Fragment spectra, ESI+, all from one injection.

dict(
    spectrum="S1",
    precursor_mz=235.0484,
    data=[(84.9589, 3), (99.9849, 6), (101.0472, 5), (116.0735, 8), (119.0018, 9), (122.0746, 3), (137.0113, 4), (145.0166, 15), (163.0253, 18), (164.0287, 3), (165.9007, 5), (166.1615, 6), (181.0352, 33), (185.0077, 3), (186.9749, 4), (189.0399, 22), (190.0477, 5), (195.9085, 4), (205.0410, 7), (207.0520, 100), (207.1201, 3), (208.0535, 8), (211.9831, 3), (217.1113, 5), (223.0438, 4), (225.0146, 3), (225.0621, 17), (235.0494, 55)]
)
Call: Reads as metal adduct ion. Estimated probability 0.90. Retention 0.5 min.

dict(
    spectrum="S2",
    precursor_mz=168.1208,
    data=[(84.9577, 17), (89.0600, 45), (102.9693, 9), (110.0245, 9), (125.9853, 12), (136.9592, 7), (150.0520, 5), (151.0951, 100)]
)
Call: Precursor loses NH3 to 151.0951. Formula: undetermined. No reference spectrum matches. Retention 0.5 min.

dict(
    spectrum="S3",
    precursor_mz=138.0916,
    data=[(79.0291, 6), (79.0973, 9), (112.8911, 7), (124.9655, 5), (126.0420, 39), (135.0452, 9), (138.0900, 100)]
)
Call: Composition C8H12NO+; not identified further. This scan alone may not settle the call. Retention 0.8 min.

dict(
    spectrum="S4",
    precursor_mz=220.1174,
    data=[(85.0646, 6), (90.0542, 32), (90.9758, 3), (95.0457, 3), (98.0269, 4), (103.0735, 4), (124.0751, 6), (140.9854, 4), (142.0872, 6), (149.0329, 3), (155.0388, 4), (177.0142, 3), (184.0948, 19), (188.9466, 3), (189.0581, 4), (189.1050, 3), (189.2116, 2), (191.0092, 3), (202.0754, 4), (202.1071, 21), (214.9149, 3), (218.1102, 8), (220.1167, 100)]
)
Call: Composition C9H18NO5+; not identified further. This scan alone may not settle the call. Retention 0.9 min.

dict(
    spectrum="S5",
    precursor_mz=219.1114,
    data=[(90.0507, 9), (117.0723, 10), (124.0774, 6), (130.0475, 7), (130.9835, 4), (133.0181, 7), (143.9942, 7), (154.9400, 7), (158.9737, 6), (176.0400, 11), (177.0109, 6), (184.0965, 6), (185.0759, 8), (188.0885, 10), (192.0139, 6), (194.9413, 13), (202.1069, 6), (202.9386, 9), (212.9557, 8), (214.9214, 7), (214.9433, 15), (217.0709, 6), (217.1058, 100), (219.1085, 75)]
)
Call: Best ion formula, uncertain: C12H15N2O2+. This scan alone may not settle the call. Retention 1.0 min.

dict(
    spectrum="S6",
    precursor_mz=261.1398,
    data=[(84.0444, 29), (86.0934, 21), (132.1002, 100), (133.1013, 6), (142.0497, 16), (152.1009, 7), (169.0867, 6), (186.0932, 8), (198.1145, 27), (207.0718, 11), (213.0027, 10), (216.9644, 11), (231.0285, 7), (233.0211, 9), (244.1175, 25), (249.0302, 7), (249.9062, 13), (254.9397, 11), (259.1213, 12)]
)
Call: By mass alone: 84.0444 C4H6NO+. Formula: undetermined. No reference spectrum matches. Retention 1.8 min.

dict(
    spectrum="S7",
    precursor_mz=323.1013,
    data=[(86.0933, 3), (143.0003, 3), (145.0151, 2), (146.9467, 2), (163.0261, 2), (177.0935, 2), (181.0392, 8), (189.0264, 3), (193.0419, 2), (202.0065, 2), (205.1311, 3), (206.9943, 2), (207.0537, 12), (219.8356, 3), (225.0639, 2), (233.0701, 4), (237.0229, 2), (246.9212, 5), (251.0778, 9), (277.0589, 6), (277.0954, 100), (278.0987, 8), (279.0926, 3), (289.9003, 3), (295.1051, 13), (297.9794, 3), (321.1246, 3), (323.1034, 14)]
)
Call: Likely formula C18H14N2O4 ([M+H]+, ion C18H15N2O4+). This scan alone may not settle the call. Estimated probability 0.77. Retention 1.8 min.
Peaks: 207.0537 = C13H7N2O+ (C5H8O3 lost) | 277.0589 = C16H9N2O3+ (C2H6O lost) | 277.0954 = C17H13N2O2+ (CH2O2 lost) | 323.1034 = C18H15N2O4+ (precursor)

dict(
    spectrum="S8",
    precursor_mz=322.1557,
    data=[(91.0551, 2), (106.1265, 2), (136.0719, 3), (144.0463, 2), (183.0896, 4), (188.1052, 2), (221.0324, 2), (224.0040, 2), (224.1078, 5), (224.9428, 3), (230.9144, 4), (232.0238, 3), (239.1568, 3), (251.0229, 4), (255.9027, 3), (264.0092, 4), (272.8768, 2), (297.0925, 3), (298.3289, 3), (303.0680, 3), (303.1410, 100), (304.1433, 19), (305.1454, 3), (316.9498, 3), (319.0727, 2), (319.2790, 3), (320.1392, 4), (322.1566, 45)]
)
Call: Best ion formula, uncertain: C19H20N3O2+. This scan alone may not settle the call. Retention 2.0 min.

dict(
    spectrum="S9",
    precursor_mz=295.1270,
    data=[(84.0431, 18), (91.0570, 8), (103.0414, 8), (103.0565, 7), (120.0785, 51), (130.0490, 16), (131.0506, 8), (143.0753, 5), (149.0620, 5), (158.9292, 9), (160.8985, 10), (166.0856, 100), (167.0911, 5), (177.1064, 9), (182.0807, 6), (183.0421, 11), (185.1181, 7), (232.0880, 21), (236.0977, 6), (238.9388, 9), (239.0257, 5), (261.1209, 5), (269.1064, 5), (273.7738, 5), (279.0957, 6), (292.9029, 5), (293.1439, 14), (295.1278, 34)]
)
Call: Tentatively Glutamylphenylalanine, NC(CCC(=O)NC(Cc1ccccc1)C(=O)O)C(=O)O (C14H18N2O5, [M+H]+). Estimated probability 0.61. Retention 2.0 min.
Peaks: 130.0490 = C5H8NO3+ (C9H11NO2 lost) | 166.0856 = C9H12NO2+ (C5H7NO3 lost) | 182.0807 = C9H12NO3+ (C5H7NO2 lost) | 279.0957 = C13H15N2O5+ (CH4 lost) | 295.1278 = C14H19N2O5+ (precursor)
Candidates for C14H18N2O5 [M+H]+, with the chance of each: Glutamylphenylalanine, NC(CCC(=O)NC(Cc1ccccc1)C(=O)O)C(=O)O 61% | not listed 39%

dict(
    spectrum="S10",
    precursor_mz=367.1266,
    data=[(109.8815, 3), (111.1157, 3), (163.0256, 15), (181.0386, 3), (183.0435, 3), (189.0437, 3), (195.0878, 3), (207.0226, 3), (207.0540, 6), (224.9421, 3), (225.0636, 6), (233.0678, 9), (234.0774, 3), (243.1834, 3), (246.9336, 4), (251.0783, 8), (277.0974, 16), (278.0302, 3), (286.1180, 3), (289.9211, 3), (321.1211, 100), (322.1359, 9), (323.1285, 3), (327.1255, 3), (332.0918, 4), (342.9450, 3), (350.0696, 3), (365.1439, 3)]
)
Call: Best ion formula, uncertain: C20H19N2O5+. This scan alone may not settle the call. Estimated probability 0.87. Retention 2.2 min.
Peaks: 163.0256 = C8H5NO3+• | 207.0540 = C13H7N2O+ (C7H12O4 lost) | 277.0974 = C17H13N2O2+ (C3H6O3 lost) | 321.1211 = C19H17N2O3+ (CH2O2 lost)

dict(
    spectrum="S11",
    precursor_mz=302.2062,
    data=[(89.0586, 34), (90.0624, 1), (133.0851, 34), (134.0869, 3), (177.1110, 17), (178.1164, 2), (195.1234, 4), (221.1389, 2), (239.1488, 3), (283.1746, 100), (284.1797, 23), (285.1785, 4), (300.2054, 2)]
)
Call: Likely magnesium adduct ion: MgC16H31O2Na+. Estimated probability 0.53. Retention 2.2 min.

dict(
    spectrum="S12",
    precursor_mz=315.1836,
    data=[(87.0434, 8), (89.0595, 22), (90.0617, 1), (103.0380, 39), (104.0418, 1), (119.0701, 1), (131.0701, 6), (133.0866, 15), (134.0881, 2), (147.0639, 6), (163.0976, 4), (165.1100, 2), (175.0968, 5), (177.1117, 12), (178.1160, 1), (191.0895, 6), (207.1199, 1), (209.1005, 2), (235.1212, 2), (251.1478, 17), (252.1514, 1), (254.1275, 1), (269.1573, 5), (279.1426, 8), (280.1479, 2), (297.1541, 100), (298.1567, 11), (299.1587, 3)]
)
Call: Likely magnesium adduct ion: MgC15H31O3S+. Estimated probability 0.50. Retention 2.2 min.

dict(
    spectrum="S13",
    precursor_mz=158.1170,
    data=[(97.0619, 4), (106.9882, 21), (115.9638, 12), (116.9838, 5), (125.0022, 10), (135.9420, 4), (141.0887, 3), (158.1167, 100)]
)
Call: Best ion formula, uncertain: C8H16NO2+. This scan alone may not settle the call. Retention 2.2 min.

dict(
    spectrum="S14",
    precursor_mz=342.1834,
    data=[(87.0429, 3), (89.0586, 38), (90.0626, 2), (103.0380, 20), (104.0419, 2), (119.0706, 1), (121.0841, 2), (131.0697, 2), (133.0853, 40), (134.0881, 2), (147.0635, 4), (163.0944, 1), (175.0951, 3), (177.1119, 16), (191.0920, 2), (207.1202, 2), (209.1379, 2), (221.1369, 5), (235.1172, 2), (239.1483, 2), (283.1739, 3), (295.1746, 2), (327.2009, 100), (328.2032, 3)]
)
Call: Likely magnesium adduct ion: MgC18H28N3S+. Estimated probability 0.64. Retention 2.4 min.

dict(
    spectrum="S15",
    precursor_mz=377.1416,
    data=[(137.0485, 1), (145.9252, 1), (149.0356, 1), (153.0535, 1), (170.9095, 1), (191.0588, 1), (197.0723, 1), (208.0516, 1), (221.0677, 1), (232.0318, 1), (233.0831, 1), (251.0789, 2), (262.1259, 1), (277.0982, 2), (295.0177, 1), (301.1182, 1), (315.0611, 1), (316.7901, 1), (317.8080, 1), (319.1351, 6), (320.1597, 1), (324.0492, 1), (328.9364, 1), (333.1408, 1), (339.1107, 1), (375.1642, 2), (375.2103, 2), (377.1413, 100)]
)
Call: Best ion formula, uncertain: C14H26NaO10+. This scan alone may not settle the call. Retention 2.4 min.

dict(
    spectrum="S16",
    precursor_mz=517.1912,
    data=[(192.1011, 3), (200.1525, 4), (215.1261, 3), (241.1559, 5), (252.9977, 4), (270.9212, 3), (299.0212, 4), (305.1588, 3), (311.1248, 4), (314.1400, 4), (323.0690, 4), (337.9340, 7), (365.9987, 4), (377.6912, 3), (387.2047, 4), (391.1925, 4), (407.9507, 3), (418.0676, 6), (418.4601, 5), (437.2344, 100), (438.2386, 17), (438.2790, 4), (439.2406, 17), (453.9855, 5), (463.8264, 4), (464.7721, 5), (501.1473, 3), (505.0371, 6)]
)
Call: Best ion formula, uncertain: C18H38NaO13S+. This ion alone may not settle the call. Estimated probability 0.63. Retention 2.4 min.
Peaks: 299.0212 = C6H12NaO12+ | 387.2047 = C16H35O8S+ (C2H3NaO5 lost) | 437.2344 = C18H38NaO10+ (SO3 lost)

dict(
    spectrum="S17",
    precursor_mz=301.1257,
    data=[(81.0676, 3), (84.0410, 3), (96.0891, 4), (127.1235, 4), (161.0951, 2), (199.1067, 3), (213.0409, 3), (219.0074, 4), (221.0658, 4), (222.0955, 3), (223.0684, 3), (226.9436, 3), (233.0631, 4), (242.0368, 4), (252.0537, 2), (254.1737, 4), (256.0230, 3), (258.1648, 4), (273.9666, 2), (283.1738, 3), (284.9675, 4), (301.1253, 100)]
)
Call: Best ion formula, uncertain: C12H22NaO7+. This ion alone may not settle the call. Retention 2.4 min.

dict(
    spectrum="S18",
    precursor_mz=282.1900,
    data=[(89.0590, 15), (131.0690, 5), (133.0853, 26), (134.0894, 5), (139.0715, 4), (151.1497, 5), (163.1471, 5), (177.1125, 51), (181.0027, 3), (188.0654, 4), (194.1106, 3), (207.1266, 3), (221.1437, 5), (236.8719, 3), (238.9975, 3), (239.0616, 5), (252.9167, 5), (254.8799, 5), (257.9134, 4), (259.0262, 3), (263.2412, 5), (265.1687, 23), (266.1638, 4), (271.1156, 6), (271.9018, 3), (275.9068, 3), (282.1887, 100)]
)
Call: Composition C12H28NO6+; not identified further. This scan alone may not settle the call. Estimated probability 0.91. Retention 2.4 min.
Peaks: 89.0590 = C4H9O2+ (C8H19NO4 lost) | 131.0690 = C6H11O3+ (C6H17NO3 lost) | 133.0853 = C6H13O3+ (C6H15NO3 lost) | 282.1887 = C12H28NO6+ (precursor)

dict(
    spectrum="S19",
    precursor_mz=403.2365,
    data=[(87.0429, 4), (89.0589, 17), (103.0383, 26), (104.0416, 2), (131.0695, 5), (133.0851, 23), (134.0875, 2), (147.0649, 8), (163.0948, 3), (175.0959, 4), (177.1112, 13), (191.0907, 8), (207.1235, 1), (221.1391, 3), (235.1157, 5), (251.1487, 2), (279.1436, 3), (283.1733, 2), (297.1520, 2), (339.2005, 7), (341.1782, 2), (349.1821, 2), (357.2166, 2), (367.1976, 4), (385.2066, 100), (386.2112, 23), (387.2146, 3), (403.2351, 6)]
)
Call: Likely magnesium adduct ion: MgC14H36N4O6Na+. Estimated probability 0.73. Retention 2.5 min.

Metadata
Source: Homo sapiens
Instrument: maXis
Study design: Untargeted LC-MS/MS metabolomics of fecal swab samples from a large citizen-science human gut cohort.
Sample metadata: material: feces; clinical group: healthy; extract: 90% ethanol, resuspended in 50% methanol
Title: AmericanGut3K dataset
Accession: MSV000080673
